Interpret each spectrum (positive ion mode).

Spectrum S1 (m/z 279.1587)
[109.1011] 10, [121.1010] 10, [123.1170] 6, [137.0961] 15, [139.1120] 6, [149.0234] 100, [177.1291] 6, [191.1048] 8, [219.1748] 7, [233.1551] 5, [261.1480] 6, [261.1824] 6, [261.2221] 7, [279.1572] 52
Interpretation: Likely formula C16H22O4 ([M+H]+, ion C16H23O4+). (p = 1.00). RT = 8.2 min.
Peak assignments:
109.1011 C8H13+ (loss of C8H10O4)
121.1010 C9H13+ (loss of C7H10O4)
123.1170 C9H15+ (loss of C7H8O4)
137.0961 C9H13O+ (loss of C7H10O3)
139.1120 C9H15O+ (loss of C7H8O3)
149.0234 C8H5O3+ (loss of C8H18O)
261.1480 C16H21O3+ (loss of H2O)
279.1572 C16H23O4+ precursor
Structure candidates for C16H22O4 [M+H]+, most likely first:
30% Dibutyl phthalate, CCCCOC(=O)c1ccccc1C(=O)OCCCC
6% Octyl hydrogen phthalate, CCCCCCCCOC(=O)c1ccccc1C(=O)O
6% Diisobutyl phthalate, CC(C)COC(=O)c1ccccc1C(=O)OCC(C)C
5% Di-tert-butyl phthalate, CC(C)(C)OC(=O)c1ccccc1C(=O)OC(C)(C)C
4% MEHP, CCCCC(CC)COC(=O)c1ccccc1C(=O)O
49% none of these

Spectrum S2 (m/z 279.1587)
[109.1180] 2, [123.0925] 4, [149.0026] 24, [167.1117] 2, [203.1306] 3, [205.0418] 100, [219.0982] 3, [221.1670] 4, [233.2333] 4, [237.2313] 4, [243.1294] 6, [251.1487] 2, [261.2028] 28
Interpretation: The ion is C16H23O4+. A better scan would help confirm this. Some main peaks are unassigned, so the spectrum may be mixed. RT = 8.2 min

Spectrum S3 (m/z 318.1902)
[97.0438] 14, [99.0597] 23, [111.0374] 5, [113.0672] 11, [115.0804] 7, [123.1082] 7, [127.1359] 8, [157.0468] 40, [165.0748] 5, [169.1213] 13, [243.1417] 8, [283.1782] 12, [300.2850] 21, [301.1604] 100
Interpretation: The ion is C15H28NO6+. A better scan would help confirm this. RT = 8.3 min

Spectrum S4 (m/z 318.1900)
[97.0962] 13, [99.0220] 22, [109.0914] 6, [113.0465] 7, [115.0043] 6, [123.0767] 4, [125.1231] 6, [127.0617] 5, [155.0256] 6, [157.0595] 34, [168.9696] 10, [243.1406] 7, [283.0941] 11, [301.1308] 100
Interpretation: The ion is C15H28NO6+. A better scan would help confirm this. Some main peaks are unassigned, so the spectrum may be mixed. RT = 8.5 min

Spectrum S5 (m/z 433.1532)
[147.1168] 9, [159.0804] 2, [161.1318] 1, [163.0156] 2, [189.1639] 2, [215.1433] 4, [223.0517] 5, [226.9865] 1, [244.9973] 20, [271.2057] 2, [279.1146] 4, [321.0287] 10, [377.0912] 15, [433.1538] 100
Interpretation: Losses from the precursor: C4H8 to 377.0912. By mass alone: 161.1318 C12H17+, 147.1168 C11H15+. Tentative formulas, best first: C24H27NaO4P+ 0.13. RT = 7.8 min

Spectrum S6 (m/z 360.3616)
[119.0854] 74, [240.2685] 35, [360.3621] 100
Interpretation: [M]+ of C25H46N; a weak lead is (4-ethylphenyl)methyl-dimethyl-tetradecylazanium, CCCCCCCCCCCCCC[N+](C)(C)Cc1ccc(CC)cc1 or something close to it. Class: Benzene and substituted derivatives. (p = 0.62). RT = 8.3 min.
Peak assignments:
119.0854 C9H11+
240.2685 C16H34N+ (loss of C9H12)
360.3621 C25H46N+ precursor
Structure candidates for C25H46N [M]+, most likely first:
62% (4-ethylphenyl)methyl-dimethyl-tetradecylazanium, CCCCCCCCCCCCCC[N+](C)(C)Cc1ccc(CC)cc1
38% none of these

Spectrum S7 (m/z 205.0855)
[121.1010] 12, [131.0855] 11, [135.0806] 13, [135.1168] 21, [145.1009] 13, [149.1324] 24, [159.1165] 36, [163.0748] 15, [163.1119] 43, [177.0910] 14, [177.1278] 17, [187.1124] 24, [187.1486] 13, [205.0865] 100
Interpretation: Tentative composition C12H13O3+. A better scan would help confirm this. RT = 7.9 min

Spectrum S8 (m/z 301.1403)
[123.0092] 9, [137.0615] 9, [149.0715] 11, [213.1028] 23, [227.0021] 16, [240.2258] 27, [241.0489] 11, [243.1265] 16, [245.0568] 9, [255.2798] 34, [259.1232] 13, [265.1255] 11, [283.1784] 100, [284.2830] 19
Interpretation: The ion is C16H22NaO4+. Another ion of the same compound would help confirm this. Some main peaks are unassigned, so the spectrum may be mixed. RT = 8.3 min

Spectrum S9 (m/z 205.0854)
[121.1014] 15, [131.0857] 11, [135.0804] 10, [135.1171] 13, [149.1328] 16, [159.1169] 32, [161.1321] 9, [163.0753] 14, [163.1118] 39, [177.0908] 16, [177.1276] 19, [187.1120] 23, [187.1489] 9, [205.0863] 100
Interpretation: Tentative composition C12H13O3+. A better scan would help confirm this. RT = 8.5 min

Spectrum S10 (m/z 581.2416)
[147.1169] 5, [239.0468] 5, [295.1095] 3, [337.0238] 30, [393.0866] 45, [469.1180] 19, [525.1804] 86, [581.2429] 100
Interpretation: Losses from the precursor: C4H8 to 525.1804. By mass alone: 147.1169 C11H15+. Tentative formulas, best first: C30H37N4O6S+ 0.08. RT = 8.2 min

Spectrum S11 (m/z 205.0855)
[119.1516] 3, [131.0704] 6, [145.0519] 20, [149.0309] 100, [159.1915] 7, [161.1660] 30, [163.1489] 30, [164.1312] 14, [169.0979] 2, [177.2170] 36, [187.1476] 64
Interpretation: Tentative composition C12H13O3+. A better scan would help confirm this. Some main peaks are unassigned, so the spectrum may be mixed. RT = 7.9 min

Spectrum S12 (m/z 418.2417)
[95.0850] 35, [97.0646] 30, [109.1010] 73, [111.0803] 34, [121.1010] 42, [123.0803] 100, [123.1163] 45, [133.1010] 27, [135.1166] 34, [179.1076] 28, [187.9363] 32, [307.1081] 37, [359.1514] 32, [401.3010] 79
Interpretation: By mass alone: 135.1166 C10H15+, 133.1010 C10H13+, 123.1163 C9H15+, 123.0803 C8H11O+, 121.1010 C9H13+, 111.0803 C7H11O+, 109.1010 C8H13+, 97.0646 C6H9O+, 95.0850 C7H11+. RT = 8.5 min

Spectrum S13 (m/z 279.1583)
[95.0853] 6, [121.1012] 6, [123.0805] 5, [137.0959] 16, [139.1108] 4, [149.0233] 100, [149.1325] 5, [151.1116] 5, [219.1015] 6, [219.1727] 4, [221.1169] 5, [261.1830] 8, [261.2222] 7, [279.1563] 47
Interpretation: Likely formula C16H22O4 ([M+H]+, ion C16H23O4+). Class: Benzene and substituted derivatives. (p = 1.00). RT = 8.4 min.
Peak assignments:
95.0853 C7H11+ (loss of C9H12O4)
121.1012 C9H13+ (loss of C7H10O4)
123.0805 C8H11O+ (loss of C8H12O3)
137.0959 C9H13O+ (loss of C7H10O3)
139.1108 C9H15O+ (loss of C7H8O3)
149.0233 C8H5O3+ (loss of C8H18O)
149.1325 C11H17+ (loss of C5H6O4)
151.1116 C10H15O+ (loss of C6H8O3)
219.1015 C13H15O3+ (loss of C3H8O)
221.1169 C13H17O3+ (loss of C3H6O)
279.1563 C16H23O4+ precursor
Structure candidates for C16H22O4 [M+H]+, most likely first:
13% Dibutyl phthalate, CCCCOC(=O)c1ccccc1C(=O)OCCCC
4% Octyl hydrogen phthalate, CCCCCCCCOC(=O)c1ccccc1C(=O)O
4% Diisobutyl phthalate, CC(C)COC(=O)c1ccccc1C(=O)OCC(C)C
79% none of these

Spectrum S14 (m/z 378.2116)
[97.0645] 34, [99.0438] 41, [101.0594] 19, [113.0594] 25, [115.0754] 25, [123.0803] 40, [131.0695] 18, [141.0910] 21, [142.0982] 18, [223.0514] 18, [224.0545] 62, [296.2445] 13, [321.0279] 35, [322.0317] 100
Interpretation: By mass alone: 141.0910 C8H13O2+, 123.0803 C8H11O+, 115.0754 C6H11O2+, 113.0594 C6H9O2+, 101.0594 C5H9O2+, 99.0438 C5H7O2+, 97.0645 C6H9O+. RT = 7.8 min

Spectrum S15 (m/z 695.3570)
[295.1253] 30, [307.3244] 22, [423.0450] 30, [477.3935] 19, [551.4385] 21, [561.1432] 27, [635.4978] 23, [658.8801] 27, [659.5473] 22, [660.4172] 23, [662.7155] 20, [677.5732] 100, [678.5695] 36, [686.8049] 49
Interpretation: Tentative composition C35H57N2O8P2+. Another ion of the same compound would help confirm this. Some main peaks are unassigned, so the spectrum may be mixed. RT = 8.2 min

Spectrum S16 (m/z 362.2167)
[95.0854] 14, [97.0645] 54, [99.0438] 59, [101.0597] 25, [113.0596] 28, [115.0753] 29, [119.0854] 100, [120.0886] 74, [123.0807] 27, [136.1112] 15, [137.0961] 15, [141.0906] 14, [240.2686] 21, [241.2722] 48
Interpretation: Likely formula C17H28O7 ([M+NH4]+, ion C17H32NO7+). A better scan would help confirm this. (p = 0.75). RT = 8.2 min.
Peak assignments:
95.0854 C7H11+
97.0645 C6H9O+
99.0438 C5H7O2+
101.0597 C5H9O2+
113.0596 C6H9O2+
115.0753 C6H11O2+
119.0854 C9H11+
123.0807 C8H11O+
137.0961 C9H13O+
141.0906 C8H13O2+

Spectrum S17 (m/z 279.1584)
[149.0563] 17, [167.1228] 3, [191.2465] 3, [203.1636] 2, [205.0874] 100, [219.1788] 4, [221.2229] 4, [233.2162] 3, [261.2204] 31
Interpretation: The ion is C16H23O4+. A better scan would help confirm this. RT = 8.6 min

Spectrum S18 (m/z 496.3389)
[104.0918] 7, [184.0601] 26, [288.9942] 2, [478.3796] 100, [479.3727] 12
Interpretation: Tentative composition C24H51NO7P+. A better scan would help confirm this. Some main peaks are unassigned, so the spectrum may be mixed. RT = 7.8 min

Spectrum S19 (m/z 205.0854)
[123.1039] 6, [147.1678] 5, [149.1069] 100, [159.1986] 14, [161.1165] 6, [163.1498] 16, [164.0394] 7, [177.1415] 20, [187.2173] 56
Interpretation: Tentative composition C12H13O3+. A better scan would help confirm this. Some main peaks are unassigned, so the spectrum may be mixed. RT = 8.5 min

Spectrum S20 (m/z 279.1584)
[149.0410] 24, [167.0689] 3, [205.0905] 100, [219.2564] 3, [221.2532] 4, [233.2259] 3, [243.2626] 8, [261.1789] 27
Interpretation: The ion is C16H23O4+. A better scan would help confirm this. Some main peaks are unassigned, so the spectrum may be mixed. RT = 7.9 min

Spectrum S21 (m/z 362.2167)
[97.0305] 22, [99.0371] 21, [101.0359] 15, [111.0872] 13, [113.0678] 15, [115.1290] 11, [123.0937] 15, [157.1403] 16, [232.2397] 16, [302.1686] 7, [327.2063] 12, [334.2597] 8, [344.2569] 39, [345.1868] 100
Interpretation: The ion is C17H32NO7+. A better scan would help confirm this. RT = 7.9 min

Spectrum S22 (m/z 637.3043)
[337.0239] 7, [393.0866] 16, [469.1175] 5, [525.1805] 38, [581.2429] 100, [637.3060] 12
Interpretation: Tentative composition C33H51O8P2+. Another ion of the same compound would help confirm this. (p = 0.71). RT = 8.1 min.
Peak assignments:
337.0239 C11H15O8P2+
393.0866 C15H23O8P2+
469.1175 C21H27O8P2+ (loss of C12H24)
525.1805 C25H35O8P2+ (loss of C8H16)
581.2429 C29H43O8P2+ (loss of C4H8)
637.3060 C33H51O8P2+ precursor

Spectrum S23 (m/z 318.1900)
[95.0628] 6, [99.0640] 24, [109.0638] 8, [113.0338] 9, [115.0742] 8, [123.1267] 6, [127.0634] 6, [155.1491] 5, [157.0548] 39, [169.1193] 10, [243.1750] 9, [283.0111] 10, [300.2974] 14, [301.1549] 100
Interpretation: The ion is C15H28NO6+. A better scan would help confirm this. RT = 7.8 min

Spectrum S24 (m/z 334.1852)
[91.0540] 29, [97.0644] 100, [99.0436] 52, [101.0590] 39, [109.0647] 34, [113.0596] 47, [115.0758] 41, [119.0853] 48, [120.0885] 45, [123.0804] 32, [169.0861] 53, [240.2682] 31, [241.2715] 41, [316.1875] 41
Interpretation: Tentative composition C15H28NO7+. This spectrum alone may not be enough to confirm it. (p = 0.81). RT = 8.4 min.
Peak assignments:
91.0540 C7H7+
97.0644 C6H9O+
99.0436 C5H7O2+
101.0590 C5H9O2+
109.0647 C7H9O+
113.0596 C6H9O2+
115.0758 C6H11O2+
119.0853 C9H11+
123.0804 C8H11O+
169.0861 C9H13O3+ (loss of C6H15NO4)

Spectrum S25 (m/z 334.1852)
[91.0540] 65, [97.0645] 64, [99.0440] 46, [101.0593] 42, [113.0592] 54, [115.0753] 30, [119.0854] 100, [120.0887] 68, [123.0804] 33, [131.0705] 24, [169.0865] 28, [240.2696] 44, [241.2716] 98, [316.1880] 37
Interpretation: Tentative composition C15H28NO7+. This spectrum alone may not be enough to confirm it. (p = 0.80). RT = 8.2 min.
Peak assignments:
91.0540 C7H7+
97.0645 C6H9O+
99.0440 C5H7O2+
101.0593 C5H9O2+
113.0592 C6H9O2+
115.0753 C6H11O2+
119.0854 C9H11+
123.0804 C8H11O+
131.0705 C6H11O3+
169.0865 C9H13O3+ (loss of C6H15NO4)

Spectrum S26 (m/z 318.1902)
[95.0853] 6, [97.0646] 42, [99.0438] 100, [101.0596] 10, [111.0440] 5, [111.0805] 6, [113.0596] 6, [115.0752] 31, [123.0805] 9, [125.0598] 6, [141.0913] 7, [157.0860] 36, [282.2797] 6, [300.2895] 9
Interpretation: Likely formula C15H24O6 ([M+NH4]+, ion C15H28NO6+). (p = 0.87). RT = 8.3 min.
Peak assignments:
95.0853 C7H11+
97.0646 C6H9O+
99.0438 C5H7O2+
101.0596 C5H9O2+
111.0440 C6H7O2+
111.0805 C7H11O+
113.0596 C6H9O2+
115.0752 C6H11O2+
123.0805 C8H11O+ (loss of C7H17NO5)
125.0598 C7H9O2+ (loss of C8H19NO4)
141.0913 C8H13O2+ (loss of C7H15NO4)
157.0860 C8H13O3+ (loss of C7H15NO3)
Structure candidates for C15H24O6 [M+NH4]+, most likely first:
11% CC=COC1C(C2COC(C)(C)O2)OC2OC(C)(C)OC21
89% none of these

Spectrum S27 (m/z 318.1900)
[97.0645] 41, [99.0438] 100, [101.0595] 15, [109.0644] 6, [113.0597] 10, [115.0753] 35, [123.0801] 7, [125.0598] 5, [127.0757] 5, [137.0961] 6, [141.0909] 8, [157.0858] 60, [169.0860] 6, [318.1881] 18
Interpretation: Likely formula C15H24O6 ([M+NH4]+, ion C15H28NO6+). (p = 0.87). RT = 8.4 min.
Peak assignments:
97.0645 C6H9O+
99.0438 C5H7O2+
101.0595 C5H9O2+
109.0644 C7H9O+
113.0597 C6H9O2+
115.0753 C6H11O2+
123.0801 C8H11O+ (loss of C7H17NO5)
125.0598 C7H9O2+ (loss of C8H19NO4)
127.0757 C7H11O2+ (loss of C8H17NO4)
137.0961 C9H13O+ (loss of C6H15NO5)
141.0909 C8H13O2+ (loss of C7H15NO4)
157.0858 C8H13O3+ (loss of C7H15NO3)
169.0860 C9H13O3+ (loss of C6H15NO3)
318.1881 C15H28NO6+ precursor
Structure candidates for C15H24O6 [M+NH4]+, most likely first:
11% CC=COC1C(C2COC(C)(C)O2)OC2OC(C)(C)OC21
89% none of these

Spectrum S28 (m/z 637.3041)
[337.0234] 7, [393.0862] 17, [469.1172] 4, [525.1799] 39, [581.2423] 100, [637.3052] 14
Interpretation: Tentative composition C33H51O8P2+. Another ion of the same compound would help confirm this. (p = 0.70). RT = 8.3 min.
Peak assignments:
337.0234 C11H15O8P2+
393.0862 C15H23O8P2+
469.1172 C21H27O8P2+ (loss of C12H24)
525.1799 C25H35O8P2+ (loss of C8H16)
581.2423 C29H43O8P2+ (loss of C4H8)
637.3052 C33H51O8P2+ precursor

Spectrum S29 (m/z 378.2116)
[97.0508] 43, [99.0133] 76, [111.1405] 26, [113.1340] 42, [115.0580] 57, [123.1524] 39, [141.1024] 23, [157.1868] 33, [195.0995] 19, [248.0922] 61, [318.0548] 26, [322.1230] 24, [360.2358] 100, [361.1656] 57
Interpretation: By mass alone: 141.1024 C7H13N2O+, 97.0508 C3H5N4+. RT = 8.2 min

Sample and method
Organism or sample type: Homo sapiens
Mass spectrometer: LTQ Orbitrap Velos
Study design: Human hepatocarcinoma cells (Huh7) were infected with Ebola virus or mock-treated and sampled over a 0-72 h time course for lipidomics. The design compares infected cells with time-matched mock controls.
Sample metadata: extract: chloroform/methanol lipid phase (MPLEx); method: lipidomics LC-MS/MS positive mode, LTQ Orbitrap Velos; treatment: mock infection (no virus); time: 8 h; material: hepatocarcinoma cell line cells
Project: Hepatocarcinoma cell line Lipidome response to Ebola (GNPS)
